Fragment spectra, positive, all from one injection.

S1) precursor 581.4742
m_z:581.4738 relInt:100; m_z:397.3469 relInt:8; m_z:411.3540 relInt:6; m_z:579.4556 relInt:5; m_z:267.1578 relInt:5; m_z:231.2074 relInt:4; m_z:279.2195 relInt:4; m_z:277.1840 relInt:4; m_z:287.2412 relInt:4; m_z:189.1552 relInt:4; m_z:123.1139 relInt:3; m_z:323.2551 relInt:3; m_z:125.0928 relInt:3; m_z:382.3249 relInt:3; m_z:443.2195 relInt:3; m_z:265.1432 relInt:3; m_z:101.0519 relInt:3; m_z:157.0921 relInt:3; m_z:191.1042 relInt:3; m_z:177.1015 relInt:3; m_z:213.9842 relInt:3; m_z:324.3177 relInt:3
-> Best ion formula, uncertain: C33H66NaO6+. This ion alone may not settle the call. Observed at 679 s.

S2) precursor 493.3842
m_z:381.2589 relInt:100 ion:C20H38NaO5+; m_z:493.3870 relInt:93 ion:C28H54NaO5+ (precursor); m_z:269.1333 relInt:41; m_z:382.2587 relInt:29; m_z:157.0069 relInt:11; m_z:264.2662 relInt:9; m_z:271.1484 relInt:9; m_z:109.0990 relInt:9; m_z:233.1802 relInt:9; m_z:83.0533 relInt:8; m_z:123.1111 relInt:8; m_z:95.0813 relInt:7; m_z:223.1266 relInt:7; m_z:383.2603 relInt:7; m_z:394.3973 relInt:6; m_z:161.1208 relInt:6; m_z:176.1469 relInt:6; m_z:337.1217 relInt:6; m_z:270.1270 relInt:6; m_z:490.3002 relInt:6; m_z:93.0638 relInt:6; m_z:236.2436 relInt:5
-> Likely formula C28H54O5 ([M+Na]+, ion C28H54NaO5+). A better scan would help confirm this. Observed at 672 s.
Structure candidates for C28H54O5 [M+Na]+, most likely first: 2-ethylhexyl 6-[6-(2-ethylhexoxy)-6-oxohexoxy]hexanoate, CCCCC(CC)COC(=O)CCCCCOCCCCCC(=O)OCC(CC)CCCC, p=0.17; not listed, p=0.83

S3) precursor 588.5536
m_z:283.2614 relInt:100 ion:C18H35O2+; m_z:307.2569 relInt:36; m_z:284.2635 relInt:24; m_z:265.1418 relInt:9; m_z:245.2185 relInt:8; m_z:153.1178 relInt:7; m_z:109.0963 relInt:7; m_z:79.0484 relInt:7; m_z:84.0840 relInt:7; m_z:265.2469 relInt:7; m_z:275.1152 relInt:7; m_z:83.0807 relInt:7; m_z:151.1488 relInt:7; m_z:451.3484 relInt:7; m_z:85.0966 relInt:7; m_z:396.3541 relInt:6; m_z:197.1807 relInt:6; m_z:107.0697 relInt:6 ion:C4H11O3+; m_z:305.1707 relInt:6; m_z:255.2141 relInt:6; m_z:97.0964 relInt:6; m_z:171.0684 relInt:5
-> Likely formula C35H70O5 ([M+NH4]+, ion C35H74NO5+). A better scan would help confirm this. Observed at 684 s.
Structure candidates for C35H70O5 [M+NH4]+, most likely first: 2-[2-(2-tridecoxyethoxy)ethoxy]ethyl hexadecanoate, CCCCCCCCCCCCCCCC(=O)OCCOCCOCCOCCCCCCCCCCCCC, p=0.42; not listed, p=0.58

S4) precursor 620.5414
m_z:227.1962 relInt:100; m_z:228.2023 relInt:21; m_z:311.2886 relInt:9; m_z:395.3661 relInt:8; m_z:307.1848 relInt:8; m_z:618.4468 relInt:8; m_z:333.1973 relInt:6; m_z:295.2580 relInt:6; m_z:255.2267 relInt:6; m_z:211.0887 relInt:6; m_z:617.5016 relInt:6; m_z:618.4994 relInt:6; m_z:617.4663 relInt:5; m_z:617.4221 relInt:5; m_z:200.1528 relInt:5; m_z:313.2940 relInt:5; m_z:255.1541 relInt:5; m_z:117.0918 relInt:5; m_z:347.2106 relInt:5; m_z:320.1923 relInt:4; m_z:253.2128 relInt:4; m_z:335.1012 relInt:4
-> Best ion formula, uncertain: C35H74NO7+. A better scan would help confirm this. Some main peaks are unassigned, so the spectrum may be mixed. Observed at 673 s.

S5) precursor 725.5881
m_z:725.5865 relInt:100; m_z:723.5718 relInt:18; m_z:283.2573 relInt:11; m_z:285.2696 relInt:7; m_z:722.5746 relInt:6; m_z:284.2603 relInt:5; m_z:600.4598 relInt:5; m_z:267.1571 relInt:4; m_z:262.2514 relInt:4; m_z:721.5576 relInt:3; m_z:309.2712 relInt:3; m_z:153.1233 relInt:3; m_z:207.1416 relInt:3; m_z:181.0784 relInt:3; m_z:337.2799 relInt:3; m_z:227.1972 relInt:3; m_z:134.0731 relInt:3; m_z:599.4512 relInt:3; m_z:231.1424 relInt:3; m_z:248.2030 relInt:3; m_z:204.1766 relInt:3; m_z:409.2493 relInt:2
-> Best ion formula, uncertain: C41H82NaO8+. This ion alone may not settle the call. Observed at 678 s.

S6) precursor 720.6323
m_z:283.2616 relInt:100 ion:C18H35O2+; m_z:284.2617 relInt:19; m_z:184.0730 relInt:7; m_z:307.2567 relInt:5; m_z:309.2736 relInt:5; m_z:720.6223 relInt:5; m_z:189.1631 relInt:4 ion:C14H21+; m_z:718.5809 relInt:4; m_z:263.2402 relInt:3; m_z:717.5732 relInt:3; m_z:227.1991 relInt:3; m_z:308.2591 relInt:3; m_z:717.5046 relInt:3; m_z:151.1049 relInt:3; m_z:421.3496 relInt:3; m_z:422.3454 relInt:3; m_z:283.2258 relInt:2; m_z:718.5293 relInt:2; m_z:285.2592 relInt:2; m_z:283.1669 relInt:2; m_z:323.2532 relInt:2; m_z:412.3596 relInt:2
-> [M+NH4]+ of C41H82O8; a weak lead is CCCCCCCCCCCCCCCC(=O)OCCOCCOCCOCCOCCOCCOCCCCCCCCCCCCC or something close to it. Observed at 678 s.
Structure candidates for C41H82O8 [M+NH4]+, most likely first: CCCCCCCCCCCCCCCC(=O)OCCOCCOCCOCCOCCOCCOCCCCCCCCCCCCC, p=0.60; not listed, p=0.40

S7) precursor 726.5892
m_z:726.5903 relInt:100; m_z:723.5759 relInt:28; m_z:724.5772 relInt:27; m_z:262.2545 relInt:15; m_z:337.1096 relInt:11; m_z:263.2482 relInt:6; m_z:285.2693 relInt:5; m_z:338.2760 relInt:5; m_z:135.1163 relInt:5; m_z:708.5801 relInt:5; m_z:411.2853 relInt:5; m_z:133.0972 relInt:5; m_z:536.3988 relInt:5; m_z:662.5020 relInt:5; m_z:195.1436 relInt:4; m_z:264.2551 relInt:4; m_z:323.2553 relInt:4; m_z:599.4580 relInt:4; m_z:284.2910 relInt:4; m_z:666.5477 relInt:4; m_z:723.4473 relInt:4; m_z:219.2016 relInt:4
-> The ion is C42H80NO8+. A better scan would help confirm this. Observed at 673 s.

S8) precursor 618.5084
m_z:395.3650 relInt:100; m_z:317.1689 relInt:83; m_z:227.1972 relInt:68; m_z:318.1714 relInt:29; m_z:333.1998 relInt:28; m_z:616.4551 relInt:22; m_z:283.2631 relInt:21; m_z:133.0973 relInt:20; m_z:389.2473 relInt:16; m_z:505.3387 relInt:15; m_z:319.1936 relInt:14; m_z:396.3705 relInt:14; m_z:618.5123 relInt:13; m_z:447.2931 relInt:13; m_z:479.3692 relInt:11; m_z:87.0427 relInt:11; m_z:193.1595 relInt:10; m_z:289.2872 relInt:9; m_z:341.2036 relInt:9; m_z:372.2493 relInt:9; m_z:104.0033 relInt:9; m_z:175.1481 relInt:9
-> Best ion formula, uncertain: C38H68NO5+. Observed at 667 s.

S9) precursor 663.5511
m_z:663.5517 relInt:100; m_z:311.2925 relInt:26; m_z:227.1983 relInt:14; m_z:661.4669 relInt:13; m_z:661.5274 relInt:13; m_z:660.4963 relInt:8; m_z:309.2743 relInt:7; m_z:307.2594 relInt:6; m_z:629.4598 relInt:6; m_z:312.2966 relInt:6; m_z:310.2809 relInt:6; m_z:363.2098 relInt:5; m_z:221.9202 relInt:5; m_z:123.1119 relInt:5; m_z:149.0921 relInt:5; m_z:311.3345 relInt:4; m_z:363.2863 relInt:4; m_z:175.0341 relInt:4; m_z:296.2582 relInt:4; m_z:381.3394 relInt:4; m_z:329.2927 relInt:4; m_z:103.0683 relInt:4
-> Best ion formula, uncertain: C41H75O6+. A better scan would help confirm this. Observed at 662 s.

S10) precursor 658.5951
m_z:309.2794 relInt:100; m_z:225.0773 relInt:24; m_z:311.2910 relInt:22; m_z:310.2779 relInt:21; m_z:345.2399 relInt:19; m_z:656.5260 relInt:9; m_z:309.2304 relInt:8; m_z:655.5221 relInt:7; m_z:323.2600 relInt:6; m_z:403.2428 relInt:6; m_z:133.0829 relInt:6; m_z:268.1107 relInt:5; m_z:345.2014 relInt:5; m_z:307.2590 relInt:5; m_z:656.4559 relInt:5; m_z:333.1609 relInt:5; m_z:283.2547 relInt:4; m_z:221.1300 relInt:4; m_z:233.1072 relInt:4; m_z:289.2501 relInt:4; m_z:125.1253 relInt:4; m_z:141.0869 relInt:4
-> Ranked ion formulas (unconfirmed): C39H80NO6+ (score 0.59, explains 42%). If right, neutral C39H76O6, [M+NH4]+. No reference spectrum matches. Observed at 666 s.

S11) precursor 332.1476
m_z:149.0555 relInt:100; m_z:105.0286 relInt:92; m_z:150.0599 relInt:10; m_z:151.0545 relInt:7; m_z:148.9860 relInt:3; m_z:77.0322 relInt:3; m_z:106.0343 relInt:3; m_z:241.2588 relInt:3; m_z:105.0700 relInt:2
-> Best ion formula, uncertain: C18H22NO5+. This spectrum alone may not be enough to confirm it. Some main peaks are unassigned, so the spectrum may be mixed. Observed at 674 s.

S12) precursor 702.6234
m_z:309.2763 relInt:100 ion:C20H37O2+; m_z:310.2796 relInt:17; m_z:365.1341 relInt:11; m_z:311.2899 relInt:10; m_z:702.6185 relInt:3 ion:C41H84NO7+ (precursor); m_z:184.0713 relInt:3; m_z:700.4708 relInt:2; m_z:183.2048 relInt:2
-> Best ion formula, uncertain: C41H84NO7+. Observed at 680 s.

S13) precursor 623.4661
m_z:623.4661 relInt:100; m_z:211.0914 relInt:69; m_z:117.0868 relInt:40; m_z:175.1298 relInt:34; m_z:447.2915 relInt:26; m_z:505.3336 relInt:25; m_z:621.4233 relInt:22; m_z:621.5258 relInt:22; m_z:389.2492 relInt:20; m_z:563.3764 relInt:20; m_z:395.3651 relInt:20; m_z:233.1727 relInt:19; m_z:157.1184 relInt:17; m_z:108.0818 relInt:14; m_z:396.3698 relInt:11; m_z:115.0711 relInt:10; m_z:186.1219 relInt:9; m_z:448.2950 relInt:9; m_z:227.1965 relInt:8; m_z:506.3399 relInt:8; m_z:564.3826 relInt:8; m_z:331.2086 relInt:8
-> Best ion formula, uncertain: C38H64NaO5+. This ion alone may not settle the call. Some main peaks are unassigned, so the spectrum may be mixed. Observed at 666 s.

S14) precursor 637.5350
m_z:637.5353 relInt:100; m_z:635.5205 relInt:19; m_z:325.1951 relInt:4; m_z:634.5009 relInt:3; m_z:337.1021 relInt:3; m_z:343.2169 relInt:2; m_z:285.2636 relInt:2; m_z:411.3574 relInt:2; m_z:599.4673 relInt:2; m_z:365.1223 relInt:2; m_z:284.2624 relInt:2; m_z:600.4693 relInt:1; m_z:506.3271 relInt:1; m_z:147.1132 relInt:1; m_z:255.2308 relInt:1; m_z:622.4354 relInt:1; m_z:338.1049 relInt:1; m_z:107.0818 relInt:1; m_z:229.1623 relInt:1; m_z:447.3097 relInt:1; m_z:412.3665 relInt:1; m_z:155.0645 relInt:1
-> The ion is C37H74NaO6+. This ion alone may not settle the call. Observed at 684 s.

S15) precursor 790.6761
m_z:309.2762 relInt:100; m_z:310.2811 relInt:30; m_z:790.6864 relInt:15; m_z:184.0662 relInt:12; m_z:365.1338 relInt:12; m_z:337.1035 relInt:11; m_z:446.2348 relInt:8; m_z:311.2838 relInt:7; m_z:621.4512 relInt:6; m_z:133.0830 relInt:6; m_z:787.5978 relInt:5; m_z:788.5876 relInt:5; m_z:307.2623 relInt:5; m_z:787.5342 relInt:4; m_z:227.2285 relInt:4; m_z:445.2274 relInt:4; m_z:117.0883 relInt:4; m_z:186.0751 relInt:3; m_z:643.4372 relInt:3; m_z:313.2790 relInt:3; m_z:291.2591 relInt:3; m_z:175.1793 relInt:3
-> Best ion formula, uncertain: C45H92NO9+. A better scan would help confirm this. Observed at 655 s.

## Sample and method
Species: Homo sapiens
Acquired on: maXis
Study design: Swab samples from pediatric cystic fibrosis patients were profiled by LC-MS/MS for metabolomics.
Run details: method: maXis LC-MS/MS; clinical group: pediatric cystic fibrosis
Project: Pediatric CF samples
